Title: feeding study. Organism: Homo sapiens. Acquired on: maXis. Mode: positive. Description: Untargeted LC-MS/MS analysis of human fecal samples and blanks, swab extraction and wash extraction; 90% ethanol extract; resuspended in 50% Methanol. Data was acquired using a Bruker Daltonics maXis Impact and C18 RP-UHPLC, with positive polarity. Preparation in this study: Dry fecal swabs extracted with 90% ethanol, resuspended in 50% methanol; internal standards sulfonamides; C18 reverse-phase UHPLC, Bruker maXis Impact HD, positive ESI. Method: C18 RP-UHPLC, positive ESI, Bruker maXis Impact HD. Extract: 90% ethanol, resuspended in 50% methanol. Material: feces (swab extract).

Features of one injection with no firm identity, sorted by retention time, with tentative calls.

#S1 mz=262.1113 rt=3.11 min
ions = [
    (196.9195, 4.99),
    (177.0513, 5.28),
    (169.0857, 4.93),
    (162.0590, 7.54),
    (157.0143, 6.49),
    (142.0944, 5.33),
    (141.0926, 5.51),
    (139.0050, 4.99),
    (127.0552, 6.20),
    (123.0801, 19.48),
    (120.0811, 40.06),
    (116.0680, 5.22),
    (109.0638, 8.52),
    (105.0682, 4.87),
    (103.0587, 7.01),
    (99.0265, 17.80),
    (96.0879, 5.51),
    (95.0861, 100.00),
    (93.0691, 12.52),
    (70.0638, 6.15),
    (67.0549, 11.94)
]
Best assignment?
Fragments with one fitting formula: 95.0861 C7H11+, 70.0638 C4H8N+, 67.0549 C5H7+. Candidate ion formulas, none certain: C11H20NO4S+ (75% of fragment height). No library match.

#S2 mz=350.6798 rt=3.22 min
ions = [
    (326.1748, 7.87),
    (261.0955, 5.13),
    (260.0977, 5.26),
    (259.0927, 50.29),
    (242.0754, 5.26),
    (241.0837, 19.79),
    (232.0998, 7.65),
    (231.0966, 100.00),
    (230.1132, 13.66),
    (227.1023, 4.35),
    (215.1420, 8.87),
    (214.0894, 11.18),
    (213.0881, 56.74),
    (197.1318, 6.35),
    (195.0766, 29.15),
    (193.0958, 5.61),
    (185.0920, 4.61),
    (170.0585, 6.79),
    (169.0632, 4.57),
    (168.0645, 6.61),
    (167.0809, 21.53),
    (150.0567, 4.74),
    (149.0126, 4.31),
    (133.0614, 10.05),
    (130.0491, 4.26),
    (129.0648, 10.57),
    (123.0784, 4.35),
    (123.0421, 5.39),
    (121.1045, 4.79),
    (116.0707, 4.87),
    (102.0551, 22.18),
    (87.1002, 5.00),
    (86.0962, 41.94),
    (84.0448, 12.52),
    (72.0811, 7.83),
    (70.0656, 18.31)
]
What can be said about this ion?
Fragments with one fitting formula: 102.0551 C4H8NO2+, 86.0962 C5H12N+, 84.0448 C4H6NO+, 72.0811 C4H10N+, 70.0656 C4H8N+. Possible markers: 86.0962 (leucine or isoleucine immonium), 70.0656 (proline immonium). No formula scored well. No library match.

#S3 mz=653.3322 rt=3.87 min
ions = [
    (653.3331, 100.00, "precursor"),
    (413.1781, 0.55),
    (397.1690, 0.51),
    (267.1546, 1.58, "C13H24NaO4+"),
    (213.1202, 0.77),
    (209.0765, 0.82),
    (201.1215, 0.67),
    (197.0770, 0.68, "C8H14NaO4+")
]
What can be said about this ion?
Best ion formula, uncertain: C28H54NaO15+. Another ion of the same compound would help confirm this.

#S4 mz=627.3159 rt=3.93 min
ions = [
    (627.3176, 100.00, "precursor"),
    (625.0370, 0.68),
    (624.0292, 5.06),
    (623.0312, 0.53),
    (570.3148, 2.08),
    (569.3160, 6.23),
    (498.1812, 0.54, "C25H28N3O8+"),
    (365.1301, 0.54),
    (345.1472, 0.55),
    (343.1646, 0.50),
    (341.1559, 1.85),
    (329.1591, 0.70),
    (325.1426, 0.50),
    (323.1431, 1.03),
    (311.1487, 0.65),
    (309.1746, 0.51, "C11H25N4O6+"),
    (308.0789, 0.52),
    (307.1515, 1.04),
    (294.1433, 0.54, "C14H20N3O4+"),
    (283.1417, 0.52),
    (283.1155, 0.50),
    (255.1210, 0.97),
    (245.1135, 0.76),
    (237.1104, 0.53),
    (225.0734, 0.56),
    (213.1287, 0.50),
    (211.0961, 0.84),
    (209.0781, 1.05),
    (203.0210, 0.56),
    (197.0768, 1.14),
    (136.0757, 0.52, "C8H10NO+")
]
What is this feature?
Best ion formula, uncertain: C31H43N6O8+. This spectrum alone may not be enough to confirm it.
Structure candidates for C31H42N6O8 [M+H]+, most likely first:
10% CC(C)C(N)C(=O)N1CCCC1C(=O)N1CCCC1C(=O)NC(CCC(=O)O)C(=O)NC(Cc1c[nH]c2ccccc12)C(=O)O (in silico)
90% other

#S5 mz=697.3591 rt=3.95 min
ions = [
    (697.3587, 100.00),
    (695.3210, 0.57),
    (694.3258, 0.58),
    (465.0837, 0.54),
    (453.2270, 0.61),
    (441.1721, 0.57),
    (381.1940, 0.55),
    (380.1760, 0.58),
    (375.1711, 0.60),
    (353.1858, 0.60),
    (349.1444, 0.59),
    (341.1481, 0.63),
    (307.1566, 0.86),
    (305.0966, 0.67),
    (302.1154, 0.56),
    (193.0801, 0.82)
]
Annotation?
Likely formula C30H58O16 ([M+Na]+, ion C30H58NaO16+). Another ion of the same compound would help confirm this.

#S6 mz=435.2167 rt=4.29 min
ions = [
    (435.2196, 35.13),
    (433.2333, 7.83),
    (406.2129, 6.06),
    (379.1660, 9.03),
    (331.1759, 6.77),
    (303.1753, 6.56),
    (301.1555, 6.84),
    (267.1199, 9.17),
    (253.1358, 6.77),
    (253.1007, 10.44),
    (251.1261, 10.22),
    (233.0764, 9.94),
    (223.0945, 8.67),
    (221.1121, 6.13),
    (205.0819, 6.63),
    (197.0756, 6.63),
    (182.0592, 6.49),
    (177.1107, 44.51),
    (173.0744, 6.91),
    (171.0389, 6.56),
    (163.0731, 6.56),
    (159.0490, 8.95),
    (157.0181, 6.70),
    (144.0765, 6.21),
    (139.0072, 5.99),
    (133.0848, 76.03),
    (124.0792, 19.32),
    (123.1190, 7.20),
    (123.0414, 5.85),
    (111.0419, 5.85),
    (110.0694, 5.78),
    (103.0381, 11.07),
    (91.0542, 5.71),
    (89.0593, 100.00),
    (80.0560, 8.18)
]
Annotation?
Fragments with one fitting formula: 103.0381 C4H7O3+, 89.0593 C4H9O2+. Possible markers: 89.0593 (polyethylene glycol unit). No formula scored well. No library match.

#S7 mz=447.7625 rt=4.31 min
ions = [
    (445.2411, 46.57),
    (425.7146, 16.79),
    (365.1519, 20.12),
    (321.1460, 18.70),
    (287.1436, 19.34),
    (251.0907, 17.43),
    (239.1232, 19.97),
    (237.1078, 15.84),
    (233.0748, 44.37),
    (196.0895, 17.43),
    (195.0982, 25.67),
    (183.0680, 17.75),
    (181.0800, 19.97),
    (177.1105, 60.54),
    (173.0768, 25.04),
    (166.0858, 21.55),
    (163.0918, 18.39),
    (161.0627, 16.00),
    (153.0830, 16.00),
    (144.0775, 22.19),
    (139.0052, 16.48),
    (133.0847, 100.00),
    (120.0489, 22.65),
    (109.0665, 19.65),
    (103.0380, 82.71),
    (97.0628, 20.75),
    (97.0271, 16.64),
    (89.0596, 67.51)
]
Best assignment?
Fragments with one fitting formula: 103.0380 C4H7O3+, 89.0596 C4H9O2+. Possible markers: 89.0596 (polyethylene glycol unit). No formula scored well. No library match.

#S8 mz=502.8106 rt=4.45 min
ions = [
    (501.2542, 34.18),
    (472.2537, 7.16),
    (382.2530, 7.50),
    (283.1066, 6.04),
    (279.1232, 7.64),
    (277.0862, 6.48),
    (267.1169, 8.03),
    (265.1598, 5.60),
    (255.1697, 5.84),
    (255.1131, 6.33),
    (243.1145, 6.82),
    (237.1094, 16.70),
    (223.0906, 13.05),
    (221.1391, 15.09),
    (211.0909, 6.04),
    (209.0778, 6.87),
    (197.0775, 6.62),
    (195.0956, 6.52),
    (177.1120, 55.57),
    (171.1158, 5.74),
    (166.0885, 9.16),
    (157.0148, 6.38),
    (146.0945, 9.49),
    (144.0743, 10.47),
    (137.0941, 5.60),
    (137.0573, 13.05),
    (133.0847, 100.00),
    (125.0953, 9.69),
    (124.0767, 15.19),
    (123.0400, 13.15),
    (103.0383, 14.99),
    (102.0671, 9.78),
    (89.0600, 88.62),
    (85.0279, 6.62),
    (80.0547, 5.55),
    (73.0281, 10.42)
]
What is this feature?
Fragments with one fitting formula: 144.0743 C5H10N3O2+, 103.0383 C4H7O3+, 89.0600 C4H9O2+, 73.0281 C3H5O2+. Possible markers: 89.0600 (polyethylene glycol unit). No formula scored well. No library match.

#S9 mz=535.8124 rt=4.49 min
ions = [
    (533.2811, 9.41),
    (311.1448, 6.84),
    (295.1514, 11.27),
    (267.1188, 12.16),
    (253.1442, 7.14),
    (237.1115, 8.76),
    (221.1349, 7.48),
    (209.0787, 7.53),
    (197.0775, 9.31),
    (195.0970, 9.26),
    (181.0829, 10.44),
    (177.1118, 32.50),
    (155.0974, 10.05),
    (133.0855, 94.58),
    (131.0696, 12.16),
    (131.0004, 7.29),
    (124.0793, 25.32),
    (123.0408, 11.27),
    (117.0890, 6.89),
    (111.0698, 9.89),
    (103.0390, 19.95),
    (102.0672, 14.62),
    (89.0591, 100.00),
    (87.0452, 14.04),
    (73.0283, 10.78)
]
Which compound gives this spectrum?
Fragments with one fitting formula: 89.0591 C4H9O2+, 87.0452 C4H7O2+, 73.0283 C3H5O2+. Possible markers: 89.0591 (polyethylene glycol unit). No formula scored well. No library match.

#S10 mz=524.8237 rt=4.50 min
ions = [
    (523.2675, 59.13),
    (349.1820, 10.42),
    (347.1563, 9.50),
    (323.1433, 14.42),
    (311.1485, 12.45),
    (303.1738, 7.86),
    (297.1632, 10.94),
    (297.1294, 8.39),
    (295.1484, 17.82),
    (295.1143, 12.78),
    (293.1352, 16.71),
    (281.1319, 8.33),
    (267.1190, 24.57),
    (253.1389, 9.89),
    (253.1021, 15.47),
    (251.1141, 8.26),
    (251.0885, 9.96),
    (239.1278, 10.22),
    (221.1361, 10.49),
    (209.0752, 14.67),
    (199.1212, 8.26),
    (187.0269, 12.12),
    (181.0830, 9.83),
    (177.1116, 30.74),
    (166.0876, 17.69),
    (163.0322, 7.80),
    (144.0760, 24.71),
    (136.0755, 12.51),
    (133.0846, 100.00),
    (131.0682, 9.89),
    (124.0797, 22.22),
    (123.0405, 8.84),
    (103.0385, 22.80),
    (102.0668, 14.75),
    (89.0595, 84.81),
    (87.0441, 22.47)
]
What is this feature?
Fragments with one fitting formula: 89.0595 C4H9O2+, 87.0441 C4H7O2+. Possible markers: 89.0595 (polyethylene glycol unit). No formula scored well. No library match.

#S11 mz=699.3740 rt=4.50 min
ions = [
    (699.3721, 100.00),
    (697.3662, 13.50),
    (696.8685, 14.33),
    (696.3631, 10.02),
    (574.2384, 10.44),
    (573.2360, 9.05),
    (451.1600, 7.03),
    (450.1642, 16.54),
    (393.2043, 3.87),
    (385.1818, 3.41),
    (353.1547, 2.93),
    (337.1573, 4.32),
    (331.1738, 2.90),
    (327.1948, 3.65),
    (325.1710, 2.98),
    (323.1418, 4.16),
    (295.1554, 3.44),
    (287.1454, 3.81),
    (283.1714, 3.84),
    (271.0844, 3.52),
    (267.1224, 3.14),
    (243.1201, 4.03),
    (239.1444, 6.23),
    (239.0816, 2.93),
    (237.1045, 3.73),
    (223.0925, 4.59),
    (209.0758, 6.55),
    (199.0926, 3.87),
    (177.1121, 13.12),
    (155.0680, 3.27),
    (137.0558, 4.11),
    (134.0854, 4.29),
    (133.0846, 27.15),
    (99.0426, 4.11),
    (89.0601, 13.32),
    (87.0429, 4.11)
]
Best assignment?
Fragments with one fitting formula: 89.0601 C4H9O2+, 87.0429 C4H7O2+. Possible markers: 89.0601 (polyethylene glycol unit). No formula scored well. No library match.

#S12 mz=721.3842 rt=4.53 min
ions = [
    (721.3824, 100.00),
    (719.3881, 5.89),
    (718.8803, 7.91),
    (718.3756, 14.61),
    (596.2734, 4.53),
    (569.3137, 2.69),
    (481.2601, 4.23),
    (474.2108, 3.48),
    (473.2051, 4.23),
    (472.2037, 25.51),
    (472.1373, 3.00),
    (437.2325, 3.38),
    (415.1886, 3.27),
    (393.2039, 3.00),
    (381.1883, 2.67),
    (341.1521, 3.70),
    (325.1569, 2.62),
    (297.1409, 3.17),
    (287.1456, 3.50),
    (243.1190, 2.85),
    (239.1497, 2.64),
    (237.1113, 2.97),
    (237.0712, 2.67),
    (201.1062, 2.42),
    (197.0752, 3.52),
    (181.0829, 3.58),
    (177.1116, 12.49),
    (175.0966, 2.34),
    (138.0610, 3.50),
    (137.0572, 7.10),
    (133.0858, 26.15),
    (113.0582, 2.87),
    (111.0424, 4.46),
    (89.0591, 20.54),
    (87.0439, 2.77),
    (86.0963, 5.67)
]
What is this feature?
Fragments with one fitting formula: 89.0591 C4H9O2+, 87.0439 C4H7O2+, 86.0963 C5H12N+. Possible markers: 89.0591 (polyethylene glycol unit), 86.0963 (leucine or isoleucine immonium). No formula scored well. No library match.

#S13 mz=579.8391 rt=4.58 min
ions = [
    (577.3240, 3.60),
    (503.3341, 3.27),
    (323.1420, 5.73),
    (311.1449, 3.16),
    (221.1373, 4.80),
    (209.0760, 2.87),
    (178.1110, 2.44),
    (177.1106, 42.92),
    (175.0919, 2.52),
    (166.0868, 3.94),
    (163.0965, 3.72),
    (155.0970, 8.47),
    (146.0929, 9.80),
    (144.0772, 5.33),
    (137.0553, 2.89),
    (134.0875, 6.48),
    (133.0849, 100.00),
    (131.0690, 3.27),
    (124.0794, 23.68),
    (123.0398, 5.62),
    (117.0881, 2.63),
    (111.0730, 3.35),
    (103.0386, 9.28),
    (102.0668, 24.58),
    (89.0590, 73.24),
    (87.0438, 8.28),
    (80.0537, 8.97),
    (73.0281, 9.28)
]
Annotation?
Fragments with one fitting formula: 89.0590 C4H9O2+, 87.0438 C4H7O2+, 73.0281 C3H5O2+. Possible markers: 89.0590 (polyethylene glycol unit). No formula scored well. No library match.

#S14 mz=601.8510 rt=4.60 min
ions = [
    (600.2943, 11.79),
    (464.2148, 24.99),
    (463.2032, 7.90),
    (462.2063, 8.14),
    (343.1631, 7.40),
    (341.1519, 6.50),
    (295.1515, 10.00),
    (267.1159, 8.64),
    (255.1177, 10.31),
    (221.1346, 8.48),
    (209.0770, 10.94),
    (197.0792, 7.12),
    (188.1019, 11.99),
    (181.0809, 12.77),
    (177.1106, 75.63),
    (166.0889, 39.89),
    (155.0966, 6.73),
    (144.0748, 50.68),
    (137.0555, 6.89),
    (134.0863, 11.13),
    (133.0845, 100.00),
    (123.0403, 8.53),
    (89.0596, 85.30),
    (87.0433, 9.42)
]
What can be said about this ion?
Fragments with one fitting formula: 89.0596 C4H9O2+, 87.0433 C4H7O2+. Possible markers: 89.0596 (polyethylene glycol unit). No formula scored well. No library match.

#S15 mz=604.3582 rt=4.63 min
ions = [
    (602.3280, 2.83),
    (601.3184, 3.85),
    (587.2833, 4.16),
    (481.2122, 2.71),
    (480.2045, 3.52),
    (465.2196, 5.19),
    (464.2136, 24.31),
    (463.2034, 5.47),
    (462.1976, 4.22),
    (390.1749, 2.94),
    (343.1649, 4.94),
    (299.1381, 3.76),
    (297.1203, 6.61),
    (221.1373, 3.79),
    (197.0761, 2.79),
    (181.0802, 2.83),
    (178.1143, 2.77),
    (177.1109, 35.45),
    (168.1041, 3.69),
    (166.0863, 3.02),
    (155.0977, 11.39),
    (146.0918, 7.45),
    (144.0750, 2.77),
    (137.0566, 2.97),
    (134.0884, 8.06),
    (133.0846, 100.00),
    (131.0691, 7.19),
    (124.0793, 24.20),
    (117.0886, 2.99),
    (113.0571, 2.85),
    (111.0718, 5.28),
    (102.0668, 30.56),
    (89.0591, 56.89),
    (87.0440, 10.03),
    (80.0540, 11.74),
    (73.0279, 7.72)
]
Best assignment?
Fragments with one fitting formula: 89.0591 C4H9O2+, 87.0440 C4H7O2+, 73.0279 C3H5O2+. Possible markers: 89.0591 (polyethylene glycol unit). No formula scored well. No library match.

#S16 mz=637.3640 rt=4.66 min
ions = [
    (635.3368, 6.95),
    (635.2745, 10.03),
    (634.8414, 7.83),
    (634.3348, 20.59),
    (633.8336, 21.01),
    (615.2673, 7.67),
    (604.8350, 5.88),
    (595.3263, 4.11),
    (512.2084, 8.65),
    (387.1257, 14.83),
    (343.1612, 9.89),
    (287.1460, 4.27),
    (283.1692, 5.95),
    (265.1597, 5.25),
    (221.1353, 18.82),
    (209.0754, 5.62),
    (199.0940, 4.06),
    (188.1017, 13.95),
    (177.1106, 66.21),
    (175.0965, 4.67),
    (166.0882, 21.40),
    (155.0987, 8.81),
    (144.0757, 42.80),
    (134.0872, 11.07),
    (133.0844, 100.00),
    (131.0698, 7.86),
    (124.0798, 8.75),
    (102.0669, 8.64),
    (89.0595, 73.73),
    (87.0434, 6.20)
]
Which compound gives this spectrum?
Fragments with one fitting formula: 89.0595 C4H9O2+, 87.0434 C4H7O2+. Possible markers: 89.0595 (polyethylene glycol unit). No formula scored well. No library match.
